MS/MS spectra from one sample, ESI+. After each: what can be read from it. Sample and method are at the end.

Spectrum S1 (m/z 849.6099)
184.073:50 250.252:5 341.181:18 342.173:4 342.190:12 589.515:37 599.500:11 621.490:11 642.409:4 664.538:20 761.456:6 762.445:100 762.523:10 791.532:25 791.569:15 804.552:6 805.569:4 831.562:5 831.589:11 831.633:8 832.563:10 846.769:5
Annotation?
Assigned ions: 804.552 C46H79NO8P+, 791.569 C45H80N2O7P+, 791.532 C44H76N2O8P+, 184.073 C5H15NO4P+. Ion formula probably C48H86N2O8P+. Eluted at 5.5 min.

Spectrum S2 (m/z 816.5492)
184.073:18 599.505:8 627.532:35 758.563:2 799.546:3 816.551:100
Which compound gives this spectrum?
Ion formula probably C45H80NNaO8P+. Another ion of the same compound would help confirm this. Eluted at 5.5 min.

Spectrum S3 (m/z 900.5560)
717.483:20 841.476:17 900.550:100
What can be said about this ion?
A weak lead: PC 44:12, C52H80NO8P, [M+Na]+. Another ion of the same compound would help confirm this. Eluted at 5.6 min.

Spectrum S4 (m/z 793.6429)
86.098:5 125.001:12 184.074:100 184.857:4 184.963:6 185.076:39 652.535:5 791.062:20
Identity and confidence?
Ion C43H90N2O8P+, likely [M+NH4]+ of C43H86NO8P; structure open. Likely class: Glycerophospholipids. Eluted at 6.5 min.

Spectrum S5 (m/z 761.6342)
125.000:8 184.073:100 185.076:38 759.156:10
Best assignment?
Ion formula probably C42H87N3O6P+. What was isolated is the M+1 isotope of that ion. Eluted at 6.7 min.

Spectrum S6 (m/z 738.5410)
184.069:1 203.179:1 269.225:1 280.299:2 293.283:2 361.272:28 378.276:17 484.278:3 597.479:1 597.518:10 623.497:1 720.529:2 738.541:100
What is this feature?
Main product ions: 378.276 C19H41NO4P+, 293.283 C20H37O+, 280.299 C19H38N+. Ion formula C42H77NO7P+; adduct and structure open. Eluted at 7.1 min.

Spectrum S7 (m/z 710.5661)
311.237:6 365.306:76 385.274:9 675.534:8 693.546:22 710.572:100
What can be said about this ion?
Losses from the precursor: H2O + NH3 to 675.534. Fragment formulas: 693.546 C45H73O5+, 385.274 C25H37O3+, 365.306 C23H41O3+. Ion formula probably C45H76NO5+. Eluted at 7.6 min.

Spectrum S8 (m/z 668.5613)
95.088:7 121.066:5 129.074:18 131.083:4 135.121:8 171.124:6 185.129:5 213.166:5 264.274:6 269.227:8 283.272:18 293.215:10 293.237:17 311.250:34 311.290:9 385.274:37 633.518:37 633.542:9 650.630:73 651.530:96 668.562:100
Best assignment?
By mass alone: 171.124 C7H15N4O+, 121.066 C8H9O+. Formula: undetermined. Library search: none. Eluted at 7.6 min.

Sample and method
Source: Mus musculus
Sample: enos background: +/+; material: kidney; genotype: db/db; health: diabetic
Title: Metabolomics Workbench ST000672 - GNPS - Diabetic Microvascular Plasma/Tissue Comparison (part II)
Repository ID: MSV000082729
